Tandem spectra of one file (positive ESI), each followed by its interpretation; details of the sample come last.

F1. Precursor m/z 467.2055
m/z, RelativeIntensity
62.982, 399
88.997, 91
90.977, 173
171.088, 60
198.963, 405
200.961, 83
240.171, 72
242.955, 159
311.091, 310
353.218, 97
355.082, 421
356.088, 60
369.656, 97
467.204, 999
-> Tentative composition C25H32NaO7+. This scan alone may not settle the call. Some main peaks are unassigned, so the spectrum may be mixed. RT 16.9 min.

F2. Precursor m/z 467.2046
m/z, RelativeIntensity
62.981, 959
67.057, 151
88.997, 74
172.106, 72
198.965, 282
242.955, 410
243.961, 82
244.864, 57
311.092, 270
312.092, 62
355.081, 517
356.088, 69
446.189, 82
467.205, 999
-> Tentative composition C25H32NaO7+. This scan alone may not settle the call. Some main peaks are unassigned, so the spectrum may be mixed. RT 16.9 min.

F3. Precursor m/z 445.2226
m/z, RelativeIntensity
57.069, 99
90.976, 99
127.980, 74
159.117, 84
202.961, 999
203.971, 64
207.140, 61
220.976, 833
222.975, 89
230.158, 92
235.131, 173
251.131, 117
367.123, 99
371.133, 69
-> [M+Na]+ of C20H38O7S, probably Docusate, CCCCC(CC)COC(=O)CC(C(=O)OCC(CC)CCCC)S(=O)(=O)O. Class: Fatty Acyls. Estimated probability 0.86. RT 16.9 min.
Structure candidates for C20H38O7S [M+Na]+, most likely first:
  Docusate, CCCCC(CC)COC(=O)CC(C(=O)OCC(CC)CCCC)S(=O)(=O)O: 86%
  something else: 14%
Peaks:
  57.069 C4H9+ from *CCCC
  159.117 C12H15+
  202.961 C4H4NaO6S+
  235.131 C12H20NaO3+
  251.131 C11H23O4S+

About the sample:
Source: Pseudomonas aeruginosa
Acquired on: timsTOF Pro
Sample metadata: material: bacterial cell pellet; extract: methanol; strain: isolate ESP067; method: reversed-phase C18 LC-MS, ESI positive, timsTOF Pro; medium: LB medium; time: grown to OD600 about 2
Study: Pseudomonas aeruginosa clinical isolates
